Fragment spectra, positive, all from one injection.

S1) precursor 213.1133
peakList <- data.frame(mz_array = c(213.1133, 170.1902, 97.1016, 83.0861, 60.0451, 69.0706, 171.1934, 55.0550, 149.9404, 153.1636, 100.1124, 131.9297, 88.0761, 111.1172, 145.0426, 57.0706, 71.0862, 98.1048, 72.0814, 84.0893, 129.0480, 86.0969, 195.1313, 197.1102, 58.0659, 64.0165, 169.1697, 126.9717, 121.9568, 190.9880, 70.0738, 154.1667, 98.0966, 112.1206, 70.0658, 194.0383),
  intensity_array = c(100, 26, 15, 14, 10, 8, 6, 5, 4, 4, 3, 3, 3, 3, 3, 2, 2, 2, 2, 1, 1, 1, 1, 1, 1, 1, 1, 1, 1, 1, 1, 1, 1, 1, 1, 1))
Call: Tentative composition C12H13N4+. Another ion of the same compound would help confirm this. RT 8.3 min.

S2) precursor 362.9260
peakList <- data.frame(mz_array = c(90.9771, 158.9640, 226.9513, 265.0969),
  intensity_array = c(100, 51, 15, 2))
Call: Probably not a sample metabolite as such: salt cluster ion, C5H5O10Na6+. RT 8.3 min.

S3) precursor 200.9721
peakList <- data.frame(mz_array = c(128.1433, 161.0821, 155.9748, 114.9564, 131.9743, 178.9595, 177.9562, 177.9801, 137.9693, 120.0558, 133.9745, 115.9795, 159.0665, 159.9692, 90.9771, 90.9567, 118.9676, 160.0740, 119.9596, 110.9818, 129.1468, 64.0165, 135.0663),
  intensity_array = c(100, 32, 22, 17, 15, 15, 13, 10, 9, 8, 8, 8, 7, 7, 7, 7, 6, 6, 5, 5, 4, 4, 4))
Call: Reads as inorganic or metal-containing ion. A better scan would help confirm this. RT 8.2 min.

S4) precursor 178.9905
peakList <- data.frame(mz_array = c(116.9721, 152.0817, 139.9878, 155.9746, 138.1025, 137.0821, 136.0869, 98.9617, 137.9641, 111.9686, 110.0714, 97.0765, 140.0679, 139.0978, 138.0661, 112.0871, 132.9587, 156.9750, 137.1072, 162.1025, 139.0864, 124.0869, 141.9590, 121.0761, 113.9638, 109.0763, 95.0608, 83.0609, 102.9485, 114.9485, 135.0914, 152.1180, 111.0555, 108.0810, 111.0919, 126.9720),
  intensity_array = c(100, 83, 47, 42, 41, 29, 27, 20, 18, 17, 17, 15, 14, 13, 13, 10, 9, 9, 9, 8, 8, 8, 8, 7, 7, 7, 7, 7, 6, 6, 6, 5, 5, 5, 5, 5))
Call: Reads as inorganic or metal-containing ion. A better scan would help confirm this. RT 8.3 min.

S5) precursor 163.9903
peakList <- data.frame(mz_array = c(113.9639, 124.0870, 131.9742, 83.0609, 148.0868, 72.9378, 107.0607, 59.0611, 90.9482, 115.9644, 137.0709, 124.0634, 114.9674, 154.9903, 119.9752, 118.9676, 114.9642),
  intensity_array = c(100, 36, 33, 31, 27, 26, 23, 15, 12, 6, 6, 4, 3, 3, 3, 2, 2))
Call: Reads as inorganic or metal-containing ion. RT 8.3 min.

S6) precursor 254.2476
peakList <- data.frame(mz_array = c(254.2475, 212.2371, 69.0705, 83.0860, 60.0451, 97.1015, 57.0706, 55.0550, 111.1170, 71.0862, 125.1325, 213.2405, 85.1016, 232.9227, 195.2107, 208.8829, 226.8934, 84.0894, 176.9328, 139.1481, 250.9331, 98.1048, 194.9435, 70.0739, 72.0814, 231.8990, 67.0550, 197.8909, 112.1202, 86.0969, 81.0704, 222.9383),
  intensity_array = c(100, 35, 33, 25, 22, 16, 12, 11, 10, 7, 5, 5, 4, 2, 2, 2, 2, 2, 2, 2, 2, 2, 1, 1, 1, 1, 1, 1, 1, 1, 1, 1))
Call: C16H32NO+; most likely C16H31NO as [M+H]+. No structure assigned. RT 8.3 min.
Peak assignments: 254.2475 C16H32NO+ precursor | 212.2371 C14H30N+ (C2H2O lost) | 195.2107 C14H27+ (C2H5NO lost) | 139.1481 C10H19+ (C6H13NO lost) | 125.1325 C9H17+ (C7H15NO lost) | 111.1170 C8H15+ (C8H17NO lost) | 97.1015 C7H13+ (C9H19NO lost) | 85.1016 C6H13+ (C10H19NO lost) | 83.0860 C6H11+ (C10H21NO lost) | 72.0814 C4H10N+ (C12H22O lost) | 71.0862 C5H11+ (C11H21NO lost) | 69.0705 C5H9+ (C11H23NO lost) | 60.0451 C2H6NO+ (C14H26 lost) | 57.0706 C4H9+ (C12H23NO lost) | 55.0550 C4H7+ (C12H25NO lost)

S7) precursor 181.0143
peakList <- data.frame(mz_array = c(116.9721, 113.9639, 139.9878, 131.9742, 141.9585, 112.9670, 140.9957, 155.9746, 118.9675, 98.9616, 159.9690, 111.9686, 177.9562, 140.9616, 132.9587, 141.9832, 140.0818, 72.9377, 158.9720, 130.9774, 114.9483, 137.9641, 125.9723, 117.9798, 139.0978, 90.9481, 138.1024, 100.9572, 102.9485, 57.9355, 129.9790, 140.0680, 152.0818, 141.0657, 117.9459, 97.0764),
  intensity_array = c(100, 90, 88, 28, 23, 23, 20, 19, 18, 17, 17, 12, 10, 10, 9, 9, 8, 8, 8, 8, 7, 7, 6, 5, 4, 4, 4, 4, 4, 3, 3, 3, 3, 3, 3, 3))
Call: Reads as inorganic or metal-containing ion. RT 8.2 min.

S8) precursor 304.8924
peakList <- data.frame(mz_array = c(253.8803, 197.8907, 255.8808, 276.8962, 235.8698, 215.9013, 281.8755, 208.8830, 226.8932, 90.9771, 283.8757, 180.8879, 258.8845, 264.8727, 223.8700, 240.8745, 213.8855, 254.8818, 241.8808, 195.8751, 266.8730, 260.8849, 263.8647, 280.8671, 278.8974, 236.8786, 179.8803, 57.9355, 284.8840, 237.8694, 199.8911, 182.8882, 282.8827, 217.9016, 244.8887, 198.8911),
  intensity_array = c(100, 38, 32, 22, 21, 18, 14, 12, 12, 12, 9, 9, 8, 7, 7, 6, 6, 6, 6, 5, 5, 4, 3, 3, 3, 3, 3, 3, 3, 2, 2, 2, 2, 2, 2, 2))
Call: Reads as inorganic or metal-containing ion. RT 8.3 min.

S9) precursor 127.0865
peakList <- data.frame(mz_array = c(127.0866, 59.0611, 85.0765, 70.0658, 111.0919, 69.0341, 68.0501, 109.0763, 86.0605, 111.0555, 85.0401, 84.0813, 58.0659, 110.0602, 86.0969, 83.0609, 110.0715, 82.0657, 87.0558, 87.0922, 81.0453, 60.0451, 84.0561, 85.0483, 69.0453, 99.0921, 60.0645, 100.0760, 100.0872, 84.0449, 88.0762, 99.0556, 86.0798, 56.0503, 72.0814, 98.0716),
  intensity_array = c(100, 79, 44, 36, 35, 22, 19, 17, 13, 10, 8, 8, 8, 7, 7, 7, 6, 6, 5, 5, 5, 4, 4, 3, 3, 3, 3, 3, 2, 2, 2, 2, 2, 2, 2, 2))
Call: C6H11N2O+; most likely C6H10N2O as [M+H]+. No structure assigned. RT 8.3 min.
Peak assignments: 127.0866 C6H11N2O+ precursor | 111.0555 C5H7N2O+ (CH4 lost) | 110.0602 C6H8NO+ (NH3 lost) | 109.0763 C6H9N2+ (H2O lost) | 87.0558 C3H7N2O+ (C3H4 lost) | 86.0605 C4H8NO+ (C2H3N lost) | 85.0765 C4H9N2+ (C2H2O lost) | 85.0401 C3H5N2O+ (C3H6 lost) | 84.0813 C5H10N+ (HNCO lost) | 83.0609 C4H7N2+ (C2H4O lost) | 82.0657 C5H8N+ (CH3NO lost) | 81.0453 C4H5N2+ (C2H6O lost) | 70.0658 C4H8N+ (C2H3NO lost) | 69.0341 C4H5O+ (C2H6N2 lost) | 68.0501 C4H6N+ (C2H5NO lost) | 60.0451 C2H6NO+ (C4H5N lost) | 59.0611 C2H7N2+ (C4H4O lost) | 58.0659 C3H8N+ (C3H3NO lost)

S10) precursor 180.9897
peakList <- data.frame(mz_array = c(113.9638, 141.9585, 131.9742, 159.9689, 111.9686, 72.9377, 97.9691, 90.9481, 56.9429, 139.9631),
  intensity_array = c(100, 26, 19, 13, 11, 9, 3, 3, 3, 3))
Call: Reads as inorganic or metal-containing ion. RT 8.3 min.

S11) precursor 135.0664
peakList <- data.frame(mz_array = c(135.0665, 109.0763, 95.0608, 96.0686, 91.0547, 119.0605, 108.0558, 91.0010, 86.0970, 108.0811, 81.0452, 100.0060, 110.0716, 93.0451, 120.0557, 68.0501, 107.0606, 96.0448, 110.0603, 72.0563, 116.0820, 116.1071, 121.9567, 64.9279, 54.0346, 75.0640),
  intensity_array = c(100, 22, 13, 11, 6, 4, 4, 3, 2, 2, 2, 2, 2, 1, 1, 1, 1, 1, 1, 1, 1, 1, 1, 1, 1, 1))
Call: Tentative composition C6H7N4+. RT 8.3 min.

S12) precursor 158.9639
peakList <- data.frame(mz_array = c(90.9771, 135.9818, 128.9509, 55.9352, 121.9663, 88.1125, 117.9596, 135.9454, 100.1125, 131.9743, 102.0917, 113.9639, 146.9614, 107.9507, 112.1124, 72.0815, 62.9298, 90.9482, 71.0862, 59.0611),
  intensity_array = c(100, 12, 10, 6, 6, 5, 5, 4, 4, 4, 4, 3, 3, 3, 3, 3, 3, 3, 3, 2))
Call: Reads as inorganic or metal-containing ion. RT 8.3 min.

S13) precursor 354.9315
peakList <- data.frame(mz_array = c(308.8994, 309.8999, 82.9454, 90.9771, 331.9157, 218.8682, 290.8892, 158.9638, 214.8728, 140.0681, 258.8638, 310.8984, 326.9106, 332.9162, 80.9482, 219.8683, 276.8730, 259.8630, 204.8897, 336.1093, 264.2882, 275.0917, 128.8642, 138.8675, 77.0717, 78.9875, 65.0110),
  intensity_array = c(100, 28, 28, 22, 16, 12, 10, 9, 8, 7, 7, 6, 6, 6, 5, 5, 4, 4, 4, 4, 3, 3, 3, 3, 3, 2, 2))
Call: Reads as inorganic or metal-containing ion. RT 8.3 min.

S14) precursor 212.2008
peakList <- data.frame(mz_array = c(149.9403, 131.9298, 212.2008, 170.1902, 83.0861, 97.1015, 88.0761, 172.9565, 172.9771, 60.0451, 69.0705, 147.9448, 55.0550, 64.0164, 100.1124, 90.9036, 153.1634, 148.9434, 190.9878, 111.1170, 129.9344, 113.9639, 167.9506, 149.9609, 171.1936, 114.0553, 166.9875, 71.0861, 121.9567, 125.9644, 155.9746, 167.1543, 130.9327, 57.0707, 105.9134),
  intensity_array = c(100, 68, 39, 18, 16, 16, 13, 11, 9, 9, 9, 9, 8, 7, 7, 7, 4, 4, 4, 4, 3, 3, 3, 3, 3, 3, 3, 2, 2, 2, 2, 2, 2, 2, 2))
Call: Tentative composition C13H26NO+. Some main peaks are unassigned, so the spectrum may be mixed. RT 8.3 min.

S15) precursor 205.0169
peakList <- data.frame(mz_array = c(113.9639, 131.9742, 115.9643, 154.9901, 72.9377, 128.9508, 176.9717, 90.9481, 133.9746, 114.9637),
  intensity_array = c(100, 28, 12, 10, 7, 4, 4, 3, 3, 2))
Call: Reads as inorganic or metal-containing ion. RT 8.3 min.

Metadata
Organism or sample type: Homo sapiens
Acquired on: Q Exactive
Study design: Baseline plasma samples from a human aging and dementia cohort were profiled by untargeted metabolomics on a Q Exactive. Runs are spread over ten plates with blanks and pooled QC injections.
Material: blood plasma
Study: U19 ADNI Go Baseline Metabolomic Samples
